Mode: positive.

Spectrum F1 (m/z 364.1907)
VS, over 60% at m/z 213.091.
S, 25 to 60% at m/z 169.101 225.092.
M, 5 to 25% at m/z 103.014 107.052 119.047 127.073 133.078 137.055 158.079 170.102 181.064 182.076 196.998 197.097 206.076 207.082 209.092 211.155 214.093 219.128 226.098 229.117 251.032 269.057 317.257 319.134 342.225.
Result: Ion formula probably C23H26NO3+. RT = 227 s.
Annotated peaks: m/z 169.101 C13H13+; m/z 181.064 C13H9O+; m/z 197.097 C14H13O+; m/z 207.082 C15H11O+; m/z 213.091 C14H13O2+; m/z 225.092 C15H13O2+; m/z 319.134 C21H19O3+

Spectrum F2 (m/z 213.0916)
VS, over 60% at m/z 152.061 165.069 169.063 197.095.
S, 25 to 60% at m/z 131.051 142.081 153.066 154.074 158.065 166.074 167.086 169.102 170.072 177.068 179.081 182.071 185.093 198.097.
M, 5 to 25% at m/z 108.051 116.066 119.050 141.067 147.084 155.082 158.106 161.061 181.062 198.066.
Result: The ion is C14H13O2+. Some main peaks are unassigned, so the spectrum may be mixed. RT = 228 s

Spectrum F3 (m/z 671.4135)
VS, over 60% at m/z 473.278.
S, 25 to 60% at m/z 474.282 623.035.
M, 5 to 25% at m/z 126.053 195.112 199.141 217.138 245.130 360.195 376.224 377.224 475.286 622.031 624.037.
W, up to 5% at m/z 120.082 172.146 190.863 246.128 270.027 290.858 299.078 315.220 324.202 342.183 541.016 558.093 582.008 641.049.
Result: Tentatively CC(C)CC(NC(=O)C(Cc1ccccc1)NC(=O)C1CCCN1C(=O)C1CCCN1C(=O)C(NC(=O)C(N)C(C)C)C(C)C)C(=O)O or a related isomer (C35H54N6O7, [M+H]+). Class: Polypeptides. RT = 230 s.
Candidates for C35H54N6O7 [M+H]+, with the chance of each: 0.52 CC(C)CC(NC(=O)C(Cc1ccccc1)NC(=O)C1CCCN1C(=O)C1CCCN1C(=O)C(NC(=O)C(N)C(C)C)C(C)C)C(=O)O; 0.05 CCC(C)C(NC(=O)C(Cc1ccccc1)NC(=O)C1CCCN1C(=O)C1CCCN1C(=O)C(NC(=O)C(N)C(C)C)C(C)C)C(=O)O (in silico); 0.43 none of these
Annotated peaks: m/z 195.112 C10H15N2O2+; m/z 245.130 C19H17+; m/z 246.128 C18H16N+; m/z 377.224 C24H29N2O2+; m/z 473.278 C25H37N4O5+

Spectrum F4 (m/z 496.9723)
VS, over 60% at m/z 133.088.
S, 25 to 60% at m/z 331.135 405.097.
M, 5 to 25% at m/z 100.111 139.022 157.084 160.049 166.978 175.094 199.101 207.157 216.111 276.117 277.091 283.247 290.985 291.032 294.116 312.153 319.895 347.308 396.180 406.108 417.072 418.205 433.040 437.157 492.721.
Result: Low-mass fragments fit 100.111 C6H14N+. RT = 241 s

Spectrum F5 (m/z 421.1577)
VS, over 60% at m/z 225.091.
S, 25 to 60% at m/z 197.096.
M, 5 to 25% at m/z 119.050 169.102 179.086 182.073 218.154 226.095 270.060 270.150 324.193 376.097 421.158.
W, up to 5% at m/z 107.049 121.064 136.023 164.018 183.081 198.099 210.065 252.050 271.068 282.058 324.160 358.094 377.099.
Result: Low-mass fragments fit 169.102 C13H13+. RT = 241 s

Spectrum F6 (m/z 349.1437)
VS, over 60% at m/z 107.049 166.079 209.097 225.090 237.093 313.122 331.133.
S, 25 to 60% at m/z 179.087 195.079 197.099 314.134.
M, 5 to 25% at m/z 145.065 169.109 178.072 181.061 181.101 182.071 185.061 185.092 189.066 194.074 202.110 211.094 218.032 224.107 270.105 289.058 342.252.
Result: C22H21O4+; most likely C22H20O4 as [M+H]+. No structure assigned. RT = 242 s.
Annotated peaks: m/z 107.049 C7H7O+; m/z 145.065 C10H9O+; m/z 181.101 C14H13+; m/z 185.061 C12H9O2+; m/z 195.079 C14H11O+; m/z 209.097 C15H13O+; m/z 225.090 C15H13O2+; m/z 237.093 C16H13O2+; m/z 313.122 C22H17O2+; m/z 331.133 C22H19O3+

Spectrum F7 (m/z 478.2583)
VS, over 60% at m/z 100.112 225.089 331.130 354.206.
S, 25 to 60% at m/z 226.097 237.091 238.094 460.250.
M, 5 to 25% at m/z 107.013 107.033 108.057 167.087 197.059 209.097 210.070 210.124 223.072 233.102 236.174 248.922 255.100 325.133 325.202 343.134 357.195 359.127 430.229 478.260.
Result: Mass differences fit H2O to 460.250. Low-mass fragments fit 100.112 C6H14N+. RT = 242 s

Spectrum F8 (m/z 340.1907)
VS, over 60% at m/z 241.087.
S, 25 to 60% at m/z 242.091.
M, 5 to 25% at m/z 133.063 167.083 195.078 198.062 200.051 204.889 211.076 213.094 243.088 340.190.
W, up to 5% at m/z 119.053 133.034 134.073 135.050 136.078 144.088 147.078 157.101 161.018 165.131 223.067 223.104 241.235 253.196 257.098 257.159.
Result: Ion formula probably C21H26NO3+. RT = 244 s.
Annotated peaks: m/z 211.076 C14H11O2+; m/z 241.087 C15H13O3+; m/z 340.190 C21H26NO3+ (precursor)

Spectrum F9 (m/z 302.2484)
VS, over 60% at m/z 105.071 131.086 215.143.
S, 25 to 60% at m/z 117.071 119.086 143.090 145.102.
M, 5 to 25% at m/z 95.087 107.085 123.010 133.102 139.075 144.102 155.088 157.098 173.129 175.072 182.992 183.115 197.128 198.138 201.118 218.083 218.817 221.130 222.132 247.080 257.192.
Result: Ion formula probably C20H32NO+. Some main peaks are unassigned, so the spectrum may be mixed. RT = 251 s

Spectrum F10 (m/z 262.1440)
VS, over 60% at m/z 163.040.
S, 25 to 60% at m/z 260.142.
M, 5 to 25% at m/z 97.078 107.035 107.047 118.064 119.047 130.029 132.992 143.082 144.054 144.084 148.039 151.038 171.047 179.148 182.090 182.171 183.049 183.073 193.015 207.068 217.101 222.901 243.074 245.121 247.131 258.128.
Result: C15H20NO3+; most likely C15H19NO3 as [M+H]+. No structure assigned. RT = 261 s

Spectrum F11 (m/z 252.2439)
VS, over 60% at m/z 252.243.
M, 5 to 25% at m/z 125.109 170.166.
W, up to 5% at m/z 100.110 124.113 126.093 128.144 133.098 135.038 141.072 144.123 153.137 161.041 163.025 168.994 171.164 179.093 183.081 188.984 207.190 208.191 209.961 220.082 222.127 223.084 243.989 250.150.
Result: Low-mass fragments fit 128.144 C8H18N+, 124.113 C8H14N+. RT = 262 s

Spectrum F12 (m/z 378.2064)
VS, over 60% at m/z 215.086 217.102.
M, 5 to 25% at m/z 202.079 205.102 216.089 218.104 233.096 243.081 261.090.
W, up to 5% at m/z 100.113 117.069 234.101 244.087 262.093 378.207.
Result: Ion formula probably C24H28NO3+. RT = 263 s.
Annotated peaks: m/z 205.102 C16H13+; m/z 215.086 C17H11+; m/z 217.102 C17H13+; m/z 233.096 C17H13O+; m/z 261.090 C18H13O2+; m/z 378.207 C24H28NO3+ (precursor)

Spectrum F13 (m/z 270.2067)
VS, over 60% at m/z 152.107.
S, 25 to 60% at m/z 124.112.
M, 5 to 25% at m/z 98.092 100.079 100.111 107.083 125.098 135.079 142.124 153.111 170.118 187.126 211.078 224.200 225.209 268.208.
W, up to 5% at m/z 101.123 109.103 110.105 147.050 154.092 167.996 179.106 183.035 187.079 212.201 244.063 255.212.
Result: C15H28NO3+; most likely C15H27NO3 as [M+H]+. No structure assigned. RT = 263 s.
Annotated peaks: m/z 100.111 C6H14N+; m/z 124.112 C8H14N+; m/z 135.079 C9H11O+; m/z 152.107 C9H14NO+; m/z 170.118 C9H16NO2+; m/z 212.201 C13H26NO+; m/z 224.200 C14H26NO+

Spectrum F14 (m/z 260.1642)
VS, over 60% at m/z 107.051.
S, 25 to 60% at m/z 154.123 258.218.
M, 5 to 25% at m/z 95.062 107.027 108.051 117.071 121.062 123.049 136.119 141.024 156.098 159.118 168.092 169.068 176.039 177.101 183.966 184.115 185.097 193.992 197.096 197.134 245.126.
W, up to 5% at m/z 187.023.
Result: C16H22NO2+; most likely C16H21NO2 as [M+H]+. No structure assigned. Some main peaks are unassigned, so the spectrum may be mixed. RT = 271 s

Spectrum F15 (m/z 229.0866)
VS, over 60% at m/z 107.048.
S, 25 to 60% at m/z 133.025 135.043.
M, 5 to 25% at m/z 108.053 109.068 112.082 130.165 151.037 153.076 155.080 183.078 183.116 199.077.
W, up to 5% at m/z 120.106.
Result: Ion formula probably C14H13O3+. RT = 274 s.
Annotated peaks: m/z 107.048 C7H7O+; m/z 135.043 C8H7O2+; m/z 199.077 C13H11O2+

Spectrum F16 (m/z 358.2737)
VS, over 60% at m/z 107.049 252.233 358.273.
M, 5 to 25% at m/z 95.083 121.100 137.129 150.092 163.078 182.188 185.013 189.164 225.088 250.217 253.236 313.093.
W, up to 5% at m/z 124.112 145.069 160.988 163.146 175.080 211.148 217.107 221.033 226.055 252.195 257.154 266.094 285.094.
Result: Ion formula probably C23H36NO2+. RT = 276 s.
Annotated peaks: m/z 107.049 C7H7O+; m/z 121.100 C9H13+; m/z 124.112 C8H14N+; m/z 150.092 C9H12NO+; m/z 189.164 C14H21+; m/z 211.148 C16H19+; m/z 250.217 C16H28NO+; m/z 252.195 C15H26NO2+; m/z 252.233 C16H30NO+; m/z 257.154 C17H21O2+; m/z 358.273 C23H36NO2+ (precursor)

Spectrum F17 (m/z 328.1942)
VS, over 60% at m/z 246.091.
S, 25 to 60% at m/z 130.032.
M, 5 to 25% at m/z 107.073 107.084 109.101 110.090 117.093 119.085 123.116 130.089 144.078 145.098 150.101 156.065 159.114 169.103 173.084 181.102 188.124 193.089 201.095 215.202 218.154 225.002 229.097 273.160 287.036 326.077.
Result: Low-mass fragments fit 109.101 C8H13+. RT = 281 s

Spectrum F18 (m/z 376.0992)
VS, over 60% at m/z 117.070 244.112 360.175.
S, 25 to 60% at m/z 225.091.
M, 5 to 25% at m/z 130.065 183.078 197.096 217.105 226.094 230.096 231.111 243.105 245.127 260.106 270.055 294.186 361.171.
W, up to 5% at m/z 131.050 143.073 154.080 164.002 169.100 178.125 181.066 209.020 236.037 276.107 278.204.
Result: Low-mass fragments fit 130.065 C9H8N+, 117.070 C9H9+. RT = 281 s

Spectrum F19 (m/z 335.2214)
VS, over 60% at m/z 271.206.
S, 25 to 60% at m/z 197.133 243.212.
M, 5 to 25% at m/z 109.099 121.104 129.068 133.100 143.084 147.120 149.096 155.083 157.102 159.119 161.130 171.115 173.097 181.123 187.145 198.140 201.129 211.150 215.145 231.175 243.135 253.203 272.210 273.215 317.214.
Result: C20H31O4+; most likely C20H30O4 as [M+H]+. No structure assigned. RT = 283 s

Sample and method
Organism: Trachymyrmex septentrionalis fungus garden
MS platform: maXis
Latitude and longitude as deposited: 35.88 N, 78.76 W
Material: fungus garden
Method: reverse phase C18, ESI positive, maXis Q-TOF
Extract: dichloromethane-methanol 2:1
Project: IIN - Fungus-growing T. septentrionalis Gardens Extracts LC-MS/MS
Tags: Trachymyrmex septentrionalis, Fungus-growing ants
